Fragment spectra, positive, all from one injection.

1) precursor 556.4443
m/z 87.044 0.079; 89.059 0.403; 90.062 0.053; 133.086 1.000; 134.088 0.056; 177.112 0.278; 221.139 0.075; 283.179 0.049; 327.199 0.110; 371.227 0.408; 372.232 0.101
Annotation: [M+NH4]+ of C28H58O9; probably Octaethylene glycol monododecyl ether, CCCCCCCCCCCCOCCOCCOCCOCCOCCOCCOCCOCCO or a near isomer. Class: Organooxygen compounds. Estimated probability 0.73. RT = 465 s.
Ranked candidates for C28H58O9 [M+NH4]+: Octaethylene glycol monododecyl ether, CCCCCCCCCCCCOCCOCCOCCOCCOCCOCCOCCOCCO 0.73; something else 0.27
Assigned peaks: 371.227 = C16H35O9+; 221.139 = C10H21O5+; 177.112 = C8H17O4+; 133.086 = C6H13O3+; 89.059 = C4H9O2+; 87.044 = C4H7O2+

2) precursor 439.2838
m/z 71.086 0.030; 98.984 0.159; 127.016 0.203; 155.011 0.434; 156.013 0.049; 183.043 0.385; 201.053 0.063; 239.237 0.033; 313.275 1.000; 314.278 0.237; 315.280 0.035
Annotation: [M+H]+ of C21H43O7P; a weak lead is CCCCCCCCCCCCCCCC(=O)OCC(O)COP(=O)(O)OCC or something close to it. Class: Glycerophospholipids. Estimated probability 0.69. RT = 472 s.
Ranked candidates for C21H43O7P [M+H]+: CCCCCCCCCCCCCCCC(=O)OCC(O)COP(=O)(O)OCC 0.69; CCCCCCCCCCCCCCCC(=O)OCC(O)COP(=O)(OC)OC 0.07; something else 0.24
Assigned peaks: 313.275 = C19H37O3+; 201.053 = C5H14O6P+; 155.011 = C3H8O5P+; 127.016 = C2H8O4P+; 98.984 = H4O4P+

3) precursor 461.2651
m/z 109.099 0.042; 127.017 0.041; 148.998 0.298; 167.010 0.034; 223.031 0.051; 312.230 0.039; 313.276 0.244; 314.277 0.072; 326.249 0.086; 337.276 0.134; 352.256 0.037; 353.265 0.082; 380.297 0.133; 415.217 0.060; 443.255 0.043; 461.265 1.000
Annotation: Ion formula C21H43NaO7P+; adduct and structure open. This scan alone may not settle the call. RT = 474 s

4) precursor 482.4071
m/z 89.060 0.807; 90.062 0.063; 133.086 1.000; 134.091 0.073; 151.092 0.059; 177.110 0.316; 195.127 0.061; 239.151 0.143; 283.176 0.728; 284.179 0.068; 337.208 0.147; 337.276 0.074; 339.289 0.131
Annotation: C25H56NO7+; most likely C25H52O7 as [M+NH4]+. No structure assigned. Class: Organooxygen compounds. Estimated probability 0.87. RT = 489 s.
Ranked candidates for C25H52O7 [M+NH4]+: CCCCCCCCCCCCCOCCOCCOCCOCCOCCOCCO 0.27; CCCCCCCCCCCC(C)OCCOCCOCCOCCOCCOCCO (in silico) 0.08; something else 0.65
Assigned peaks: 283.176 = C12H27O7+

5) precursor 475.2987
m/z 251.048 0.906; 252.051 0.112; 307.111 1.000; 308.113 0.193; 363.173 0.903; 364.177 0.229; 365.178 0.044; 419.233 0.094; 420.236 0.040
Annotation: C28H44O4P+; most likely C28H43O4P as [M+H]+. No structure assigned. Class: Organic phosphoric acids and derivatives. Estimated probability 0.90. RT = 499 s.
Ranked candidates for C28H43O4P [M+H]+: bis(2,4-ditert-butylphenyl) hydrogen phosphate, CC(C)(C)c1ccc(OP(=O)(O)Oc2ccc(C(C)(C)C)cc2C(C)(C)C)c(C(C)(C)C)c1 0.30; bis(2,6-ditert-butylphenyl) hydrogen phosphate, CC(C)(C)c1cccc(C(C)(C)C)c1OP(=O)(O)Oc1c(C(C)(C)C)cccc1C(C)(C)C 0.07; CC(C)(C)CC(C)(C)c1ccc(OP(=O)(O)Oc2ccc(C(C)(C)CC(C)(C)C)cc2)cc1 0.04; bis(3,5-ditert-butylphenyl) hydrogen phosphate, CC(C)(C)c1cc(OP(=O)(O)Oc2cc(C(C)(C)C)cc(C(C)(C)C)c2)cc(C(C)(C)C)c1 0.03; something else 0.56
Assigned peaks: 419.233 = C24H36O4P+; 363.173 = C20H28O4P+; 251.048 = C12H12O4P+

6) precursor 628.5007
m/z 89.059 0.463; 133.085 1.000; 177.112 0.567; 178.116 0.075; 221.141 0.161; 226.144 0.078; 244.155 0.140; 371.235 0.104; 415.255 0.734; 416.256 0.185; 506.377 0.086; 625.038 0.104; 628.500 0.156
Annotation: C32H70NO10+; most likely C32H66O10 as [M+NH4]+. No structure assigned. Class: Organooxygen compounds. Estimated probability 0.75. RT = 507 s.
Ranked candidates for C32H66O10 [M+NH4]+: CCCCCCCCCCCCCCOCCOCCOCCOCCOCCOCCOCCOCCOCCO 0.28; CCCCCCCCCCCCC(C)OCCOCCOCCOCCOCCOCCOCCOCCOCCO (in silico) 0.04; something else 0.68
Assigned peaks: 628.500 = C32H70NO10+ precursor; 415.255 = C18H39O10+; 244.155 = C12H22NO4+; 226.144 = C12H20NO3+; 221.141 = C13H19NO2+•; 177.112 = C8H17O4+; 133.085 = C6H13O3+; 89.059 = C4H9O2+

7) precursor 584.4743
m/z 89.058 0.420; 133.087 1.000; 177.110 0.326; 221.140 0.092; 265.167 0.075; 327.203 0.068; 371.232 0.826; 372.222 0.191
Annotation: Ion formula probably C30H66NO9+. This scan alone may not settle the call. Much of the strong signal is not assigned to this ion. RT = 509 s

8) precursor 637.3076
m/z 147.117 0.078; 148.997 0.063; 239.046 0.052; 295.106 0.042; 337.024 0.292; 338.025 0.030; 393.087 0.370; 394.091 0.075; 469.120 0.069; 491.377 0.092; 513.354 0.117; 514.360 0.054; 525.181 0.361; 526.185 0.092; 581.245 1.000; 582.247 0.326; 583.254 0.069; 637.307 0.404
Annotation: Ion formula probably C33H51O8P2+. Estimated probability 0.58. RT = 527 s.
Ranked candidates for C33H50O8P2 [M+H]+: CC(C)(C)c1ccc(OP2(=O)OCC3(CO2)COP(=O)(Oc2ccc(C(C)(C)C)cc2C(C)(C)C)OC3)c(C(C)(C)C)c1 0.47; something else 0.53
Assigned peaks: 637.307 = C33H51O8P2+ precursor; 581.245 = C29H43O8P2+; 525.181 = C25H35O8P2+; 469.120 = C21H27O8P2+; 393.087 = C15H23O8P2+; 337.024 = C11H15O8P2+; 295.106 = C8H25O7P2+; 239.046 = C11H12O4P+; 147.117 = C11H15+

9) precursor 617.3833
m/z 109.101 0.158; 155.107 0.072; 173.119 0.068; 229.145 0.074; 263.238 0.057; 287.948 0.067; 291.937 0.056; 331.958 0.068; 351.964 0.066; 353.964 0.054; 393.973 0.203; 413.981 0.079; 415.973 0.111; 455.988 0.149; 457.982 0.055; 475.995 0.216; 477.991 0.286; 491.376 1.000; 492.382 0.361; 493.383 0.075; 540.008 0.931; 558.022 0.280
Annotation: Low-mass fragments fit 155.107 C9H15O2+, 109.101 C8H13+. RT = 529 s

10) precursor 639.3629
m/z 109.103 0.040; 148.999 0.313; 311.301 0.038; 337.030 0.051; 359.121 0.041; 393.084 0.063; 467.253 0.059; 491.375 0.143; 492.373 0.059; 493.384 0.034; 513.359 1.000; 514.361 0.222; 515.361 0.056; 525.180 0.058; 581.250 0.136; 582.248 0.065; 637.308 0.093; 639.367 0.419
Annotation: Ranked ion formulas (unconfirmed): C34H52N2NaO8+ (score 0.18, explains 64%). RT = 529 s

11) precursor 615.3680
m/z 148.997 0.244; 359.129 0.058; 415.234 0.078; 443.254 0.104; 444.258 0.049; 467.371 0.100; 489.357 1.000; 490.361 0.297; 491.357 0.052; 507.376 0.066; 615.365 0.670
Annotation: C30H57NaO9P+; most likely C30H57O9P as [M+Na]+. No structure assigned. Estimated probability 0.79. RT = 559 s.
Ranked candidates for C30H57O9P [M+Na]+: CCCCCCCCCCCCCCCC(=O)OCC(COP(=O)(O)OCC)OC(=O)CCCCCCCC=O (in silico) 0.20; something else 0.80
Assigned peaks: 615.365 = C30H57NaO9P+ precursor; 489.357 = C28H50NaO5+; 148.997 = C2H7NaO4P+

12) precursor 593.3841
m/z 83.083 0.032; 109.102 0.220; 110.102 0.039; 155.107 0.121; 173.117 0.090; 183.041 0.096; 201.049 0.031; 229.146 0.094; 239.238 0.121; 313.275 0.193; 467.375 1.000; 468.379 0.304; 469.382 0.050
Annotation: C30H58O9P+; most likely C30H57O9P as [M+H]+. No structure assigned. Estimated probability 0.83. RT = 559 s.
Ranked candidates for C30H57O9P [M+H]+: CCCCCCCCCCCCCCCC(=O)OCC(COP(=O)(O)OCC)OC(=O)CCCCCCCC=O (in silico) 0.20; something else 0.80
Assigned peaks: 467.375 = C28H51O5+; 313.275 = C19H37O3+; 183.041 = C5H12O5P+; 173.117 = C9H17O3+; 155.107 = C9H15O2+; 109.102 = C8H13+

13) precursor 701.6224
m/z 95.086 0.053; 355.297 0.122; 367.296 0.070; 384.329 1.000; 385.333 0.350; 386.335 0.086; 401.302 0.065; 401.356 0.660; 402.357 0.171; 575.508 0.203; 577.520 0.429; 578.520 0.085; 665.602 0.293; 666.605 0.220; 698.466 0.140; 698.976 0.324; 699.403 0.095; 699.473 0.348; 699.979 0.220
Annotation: Ion formula probably C44H81N2O4+. This scan alone may not settle the call. RT = 576 s

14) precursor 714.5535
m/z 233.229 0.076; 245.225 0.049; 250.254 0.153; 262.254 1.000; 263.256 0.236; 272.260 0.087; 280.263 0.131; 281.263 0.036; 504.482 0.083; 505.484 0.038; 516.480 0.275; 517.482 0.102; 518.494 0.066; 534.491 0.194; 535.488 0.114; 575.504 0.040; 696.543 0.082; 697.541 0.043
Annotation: A weak lead: HexCer 34:2;O3, C40H75NO9, [M+H]+. Estimated probability 0.53. RT = 596 s.
Assigned peaks: 696.543 = C40H74NO8+; 575.504 = C37H67O4+; 535.488 = C38H63O+; 534.491 = C34H64NO3+; 518.494 = C34H64NO2+; 516.480 = C34H62NO2+; 280.263 = C18H34NO+; 262.254 = C18H32N+

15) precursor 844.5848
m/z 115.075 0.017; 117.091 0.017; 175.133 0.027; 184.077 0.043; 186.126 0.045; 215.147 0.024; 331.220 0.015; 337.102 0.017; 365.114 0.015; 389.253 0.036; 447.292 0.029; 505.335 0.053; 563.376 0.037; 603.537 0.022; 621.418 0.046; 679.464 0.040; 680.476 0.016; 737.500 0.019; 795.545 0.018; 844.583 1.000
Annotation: Ion formula probably C47H84NNaO8P+. Class: Glycerophospholipids. Another ion of the same compound would help confirm this. Estimated probability 0.86. RT = 632 s.
Assigned peaks: 844.583 = C47H84NNaO8P+ precursor; 680.476 = C40H68NNaO4P+; 621.418 = C35H60NO6P+•; 563.376 = C32H54NO5P+•; 186.126 = C11H17NNa+; 184.077 = C12H10NO+; 175.133 = C9H19O3+; 117.091 = C6H13O2+; 115.075 = C6H11O2+

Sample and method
Source given for the study: food metagenome
MS platform: maXis
Preparation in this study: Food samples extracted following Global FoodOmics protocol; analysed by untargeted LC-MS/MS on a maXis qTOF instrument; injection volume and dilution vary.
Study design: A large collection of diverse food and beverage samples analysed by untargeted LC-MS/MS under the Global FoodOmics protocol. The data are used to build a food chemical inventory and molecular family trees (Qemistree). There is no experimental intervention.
Method: dilution 1x
Material: lemon grass
Dataset: GFOP - subsets - Qemistree
MassIVE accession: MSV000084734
